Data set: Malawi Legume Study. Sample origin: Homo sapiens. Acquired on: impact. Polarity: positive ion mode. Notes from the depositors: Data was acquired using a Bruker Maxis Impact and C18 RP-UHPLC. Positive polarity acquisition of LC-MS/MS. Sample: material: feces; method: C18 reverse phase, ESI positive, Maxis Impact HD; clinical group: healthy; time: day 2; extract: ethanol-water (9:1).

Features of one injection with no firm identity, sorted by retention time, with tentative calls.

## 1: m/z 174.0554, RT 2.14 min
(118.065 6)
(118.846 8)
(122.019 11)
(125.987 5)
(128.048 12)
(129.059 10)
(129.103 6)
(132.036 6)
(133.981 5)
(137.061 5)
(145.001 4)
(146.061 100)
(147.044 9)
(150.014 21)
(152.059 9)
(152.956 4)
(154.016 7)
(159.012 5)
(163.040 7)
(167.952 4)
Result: Ion formula C10H8NO2+; adduct and structure open. This scan alone may not settle the call.
Possible structures (probability): 0.21 (2-oxo-2,3-dihydro-1H-indol-3-yl)acetic acid, O=C(O)CC1C(O)=Nc2ccccc21 as [M+H-H2O]+; 0.03 N-Phenylmaleimide, O=C1C=CC(=O)N1c1ccccc1 as [M+H]+; 0.76 not listed
Peak assignments: 118.065 C8H8N+ (loss of C2O2); 146.061 C9H8NO+ (loss of CO); 147.044 C9H7O2+ (loss of HCN)

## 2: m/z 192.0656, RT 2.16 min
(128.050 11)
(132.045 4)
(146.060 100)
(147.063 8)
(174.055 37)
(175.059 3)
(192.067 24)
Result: [M+H]+ of C10H9NO3, probably (2-oxo-2,3-dihydro-1H-indol-3-yl)acetic acid, O=C(O)CC1C(O)=Nc2ccccc21. Class: Indoles and derivatives.
Possible structures for C10H9NO3 [M+H]+ (probability): 0.78 (2-oxo-2,3-dihydro-1H-indol-3-yl)acetic acid, O=C(O)CC1C(O)=Nc2ccccc21; 0.03 4-hydroxy-1,2-dihydroquinoline-2-carboxylic acid, O=C(O)C1C=C(O)c2ccccc2N1; 0.19 not listed
Peak assignments: 128.050 C9H6N+ (loss of CH2O2 + H2O); 146.060 C9H8NO+ (loss of CH2O2); 174.055 C10H8NO2+ (loss of H2O); 192.067 precursor

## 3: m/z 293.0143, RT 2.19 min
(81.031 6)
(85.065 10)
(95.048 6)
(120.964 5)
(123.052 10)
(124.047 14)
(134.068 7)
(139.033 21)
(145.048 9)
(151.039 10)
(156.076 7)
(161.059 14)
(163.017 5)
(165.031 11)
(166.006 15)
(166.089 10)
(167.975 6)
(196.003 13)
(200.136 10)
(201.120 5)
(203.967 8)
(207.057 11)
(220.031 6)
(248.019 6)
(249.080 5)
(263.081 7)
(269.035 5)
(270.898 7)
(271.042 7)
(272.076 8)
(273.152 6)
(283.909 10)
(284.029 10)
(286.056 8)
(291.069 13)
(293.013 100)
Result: Tentative composition C9H10N4NaO2S2+. This scan alone may not settle the call.

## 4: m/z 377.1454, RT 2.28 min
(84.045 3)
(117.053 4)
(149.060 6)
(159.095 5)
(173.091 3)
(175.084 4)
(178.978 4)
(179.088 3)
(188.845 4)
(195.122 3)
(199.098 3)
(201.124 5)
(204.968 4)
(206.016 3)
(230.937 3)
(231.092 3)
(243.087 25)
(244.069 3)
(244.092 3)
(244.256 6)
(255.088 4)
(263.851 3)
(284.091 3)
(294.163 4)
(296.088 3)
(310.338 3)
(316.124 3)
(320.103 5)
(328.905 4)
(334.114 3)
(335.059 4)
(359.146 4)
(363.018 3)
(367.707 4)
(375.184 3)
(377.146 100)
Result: Tentatively Riboflavin, Cc1cc2nc3c(=O)[nH]c(=O)nc-3n(CC(O)C(O)C(O)CO)c2cc1C (C17H20N4O6, [M+H]+).

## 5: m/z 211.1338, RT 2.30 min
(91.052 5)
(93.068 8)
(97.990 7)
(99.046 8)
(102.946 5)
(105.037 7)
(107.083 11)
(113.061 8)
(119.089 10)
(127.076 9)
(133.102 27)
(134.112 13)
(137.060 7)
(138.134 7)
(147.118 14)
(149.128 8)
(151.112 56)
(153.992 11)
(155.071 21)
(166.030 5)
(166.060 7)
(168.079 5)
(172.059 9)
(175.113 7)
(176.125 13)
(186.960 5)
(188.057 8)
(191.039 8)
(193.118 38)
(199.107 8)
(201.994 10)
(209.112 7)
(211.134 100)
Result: C12H19O3+; most likely C12H18O3 as [M+H]+. No structure assigned.

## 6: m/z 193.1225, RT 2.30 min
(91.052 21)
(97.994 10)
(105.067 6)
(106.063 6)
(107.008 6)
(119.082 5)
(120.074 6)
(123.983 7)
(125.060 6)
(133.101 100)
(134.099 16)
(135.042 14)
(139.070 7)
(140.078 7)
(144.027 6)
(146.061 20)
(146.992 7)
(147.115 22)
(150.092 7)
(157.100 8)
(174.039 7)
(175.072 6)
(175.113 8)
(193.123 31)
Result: C12H17O2+; most likely C12H16O2 as [M+H]+. No structure assigned.
Possible structures for C12H16O2 [M+H]+ (probability): 0.28 Dimethylbenzylcarbinyl acetate, CC(=O)OC(C)(C)Cc1ccccc1; 0.03 8-hydroxy-9-methylidenetricyclo[6.2.1.01,5]undecan-3-one, C=C1CC23CC(=O)CC2CCC1(O)C3; 0.69 not listed
Peak assignments: 125.060 C7H9O2+ (loss of C5H8); 133.101 C10H13+ (loss of C2H4O2); 175.113 C12H15O+ (loss of H2O); 193.123 precursor

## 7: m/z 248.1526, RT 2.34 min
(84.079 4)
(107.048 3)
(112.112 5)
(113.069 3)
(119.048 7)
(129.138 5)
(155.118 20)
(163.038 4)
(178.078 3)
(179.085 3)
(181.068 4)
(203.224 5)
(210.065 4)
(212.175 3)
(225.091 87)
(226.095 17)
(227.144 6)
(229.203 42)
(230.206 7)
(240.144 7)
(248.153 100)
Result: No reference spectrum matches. No formula scored well. Low-mass fragments fit 129.138 C7H17N2+, 112.112 C7H14N+.

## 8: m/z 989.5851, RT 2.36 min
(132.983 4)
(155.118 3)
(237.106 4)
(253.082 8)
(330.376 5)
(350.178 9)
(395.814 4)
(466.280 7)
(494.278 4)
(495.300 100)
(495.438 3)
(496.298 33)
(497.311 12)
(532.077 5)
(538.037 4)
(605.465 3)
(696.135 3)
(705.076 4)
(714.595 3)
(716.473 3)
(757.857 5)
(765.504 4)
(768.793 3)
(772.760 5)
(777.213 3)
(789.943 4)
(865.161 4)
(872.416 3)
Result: Tentative composition C56H77N8O8+. This ion alone may not settle the call.
Peak assignments: 350.178 C11H24N7O6+

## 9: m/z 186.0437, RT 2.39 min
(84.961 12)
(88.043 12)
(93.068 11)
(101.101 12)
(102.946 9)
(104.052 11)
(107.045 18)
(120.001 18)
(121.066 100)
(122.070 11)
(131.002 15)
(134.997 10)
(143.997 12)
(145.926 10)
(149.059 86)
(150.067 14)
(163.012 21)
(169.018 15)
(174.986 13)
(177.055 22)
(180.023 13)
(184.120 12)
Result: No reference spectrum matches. No formula scored well. Neutral losses: HCl to 150.067, C3H6 to 143.997. Low-mass fragments fit 121.066 C8H9O+.

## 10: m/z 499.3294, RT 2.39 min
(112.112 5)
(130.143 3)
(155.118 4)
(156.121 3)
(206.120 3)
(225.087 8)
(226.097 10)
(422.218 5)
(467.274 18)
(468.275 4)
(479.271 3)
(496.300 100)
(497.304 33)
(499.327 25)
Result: Tentative composition C28H43N4O4+. This scan alone may not settle the call.

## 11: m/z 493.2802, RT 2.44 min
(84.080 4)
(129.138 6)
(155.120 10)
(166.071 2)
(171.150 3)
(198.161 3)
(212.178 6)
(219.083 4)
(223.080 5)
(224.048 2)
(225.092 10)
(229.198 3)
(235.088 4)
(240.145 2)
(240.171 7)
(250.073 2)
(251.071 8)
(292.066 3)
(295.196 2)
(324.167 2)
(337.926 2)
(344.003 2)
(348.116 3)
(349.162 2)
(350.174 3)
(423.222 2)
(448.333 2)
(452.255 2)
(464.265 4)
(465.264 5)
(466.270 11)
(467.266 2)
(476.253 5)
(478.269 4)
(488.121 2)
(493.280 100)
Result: [M+H]+ of C28H36N4O4; a weak lead is O=C1C2c3cc(ccc3OC2c2ccc(O)cc2)C2CC(O)=NCCCN1CCCCNCCCN2 or something close to it. This scan alone may not settle the call.
Possible structures for C28H36N4O4 [M+H]+ (probability): 0.34 O=C1C2c3cc(ccc3OC2c2ccc(O)cc2)C2CC(O)=NCCCN1CCCCNCCCN2; 0.10 O=C1CC2NCCCNCCCCN(CCCN1)C(=O)C1c3c(cccc32)OC1c1ccc(O)cc1; 0.05 O=C1CC2NCCCNCCCCN(CCCN1)C(=O)C=Cc1ccc(O)c(c1)Oc1ccc2cc1; 0.51 not listed
Peak assignments: 84.080 C5H10N+; 129.138 C7H17N2+; 171.150 C9H19N2O+; 198.161 C10H20N3O+; 225.092 C15H13O2+; 235.088 C15H11N2O+; 240.171 C12H22N3O2+; 251.071 C16H11O3+; 350.174 C22H24NO3+ (loss of C6H13N3O); 452.255 C26H34N3O4+ (loss of C2H3N); 466.270 C27H36N3O4+ (loss of HCN); 467.266 C26H35N4O4+ (loss of C2H2); 476.253 C28H34N3O4+ (loss of NH3); 493.280 precursor

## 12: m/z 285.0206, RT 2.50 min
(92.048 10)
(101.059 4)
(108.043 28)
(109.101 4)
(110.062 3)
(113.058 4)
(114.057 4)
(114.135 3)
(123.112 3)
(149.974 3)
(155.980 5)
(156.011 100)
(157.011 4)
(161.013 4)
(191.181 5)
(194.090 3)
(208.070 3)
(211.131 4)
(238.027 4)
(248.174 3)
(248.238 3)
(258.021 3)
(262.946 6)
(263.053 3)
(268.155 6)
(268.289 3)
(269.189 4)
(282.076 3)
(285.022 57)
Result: [M+H]+ of C10H9ClN4O2S, probably Sulfachloropyridazine, Nc1ccc(S(=O)(=O)Nc2ccc(Cl)nn2)cc1. Class: Benzene and substituted derivatives.
Possible structures for C10H9ClN4O2S [M+H]+ (probability): 0.84 Sulfachloropyridazine, Nc1ccc(S(=O)(=O)Nc2ccc(Cl)nn2)cc1; 0.04 Sulfaclozine, Nc1ccc(S(=O)(=O)Nc2cncc(Cl)n2)cc1; 0.12 not listed
Peak assignments: 92.048 C6H6N+ from *c1ccc(N)cc1; 156.011 C6H6NO2S+ from *S(=O)(=O)c1ccc(N)cc1; 285.022 precursor

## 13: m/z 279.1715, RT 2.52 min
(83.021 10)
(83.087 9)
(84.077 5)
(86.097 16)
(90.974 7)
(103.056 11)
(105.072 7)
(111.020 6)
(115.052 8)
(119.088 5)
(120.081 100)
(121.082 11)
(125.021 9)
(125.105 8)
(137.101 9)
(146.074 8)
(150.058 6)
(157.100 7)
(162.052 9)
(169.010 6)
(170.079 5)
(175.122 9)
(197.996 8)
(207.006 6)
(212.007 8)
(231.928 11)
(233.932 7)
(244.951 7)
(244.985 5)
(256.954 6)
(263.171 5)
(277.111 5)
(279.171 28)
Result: [M+H]+ of C15H22N2O3; a weak lead is Phenylalanylisoleucine, CCC(C)C(NC(=O)C(N)Cc1ccccc1)C(=O)O or something close to it. Class: Carboxylic acids and derivatives.
Peak assignments: 86.097 C5H12N+ (loss of C10H11NO3); 120.081 C8H10N+ (loss of C7H13NO3); 175.122 C11H15N2+ (loss of C4H8O3); 279.171 precursor

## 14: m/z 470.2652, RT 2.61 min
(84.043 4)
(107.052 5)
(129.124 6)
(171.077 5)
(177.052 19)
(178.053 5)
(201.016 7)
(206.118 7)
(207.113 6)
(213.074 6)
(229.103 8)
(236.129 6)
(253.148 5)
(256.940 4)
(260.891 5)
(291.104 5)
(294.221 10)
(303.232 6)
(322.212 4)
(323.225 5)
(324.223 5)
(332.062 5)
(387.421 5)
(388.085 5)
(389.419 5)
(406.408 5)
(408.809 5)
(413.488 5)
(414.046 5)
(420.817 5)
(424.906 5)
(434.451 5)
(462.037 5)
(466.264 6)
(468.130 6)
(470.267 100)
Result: Tentative composition C26H36N3O5+. This scan alone may not settle the call.

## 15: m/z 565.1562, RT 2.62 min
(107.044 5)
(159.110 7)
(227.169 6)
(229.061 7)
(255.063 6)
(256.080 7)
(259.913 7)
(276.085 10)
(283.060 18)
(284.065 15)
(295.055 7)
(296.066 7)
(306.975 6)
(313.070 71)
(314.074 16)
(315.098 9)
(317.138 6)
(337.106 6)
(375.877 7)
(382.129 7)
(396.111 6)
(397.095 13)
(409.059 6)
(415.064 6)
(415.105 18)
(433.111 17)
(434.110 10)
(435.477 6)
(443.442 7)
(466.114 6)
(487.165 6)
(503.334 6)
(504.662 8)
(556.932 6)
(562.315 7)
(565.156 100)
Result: C26H29O14+; most likely C26H28O14 as [M+H]+. No structure assigned.
Peak assignments: 283.060 C16H11O5+; 313.070 C17H13O6+; 317.138 C18H21O5+; 337.106 C20H17O5+; 397.095 C14H21O13+ (loss of C12H8O); 409.059 C14H17O14+ (loss of C12H12); 415.064 C20H15O10+ (loss of C6H14O4); 433.111 C21H21O10+ (loss of C5H8O4); 565.156 precursor

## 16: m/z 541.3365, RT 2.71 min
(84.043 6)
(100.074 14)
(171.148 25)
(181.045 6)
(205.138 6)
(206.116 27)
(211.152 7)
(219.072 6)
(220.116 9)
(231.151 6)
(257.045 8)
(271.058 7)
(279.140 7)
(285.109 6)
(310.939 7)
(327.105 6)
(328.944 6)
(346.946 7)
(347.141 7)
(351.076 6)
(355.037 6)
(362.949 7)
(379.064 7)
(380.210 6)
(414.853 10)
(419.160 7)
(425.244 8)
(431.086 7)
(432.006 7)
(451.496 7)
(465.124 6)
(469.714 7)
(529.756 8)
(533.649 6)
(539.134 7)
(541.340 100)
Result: Tentative composition C30H45N4O5+. This scan alone may not settle the call.
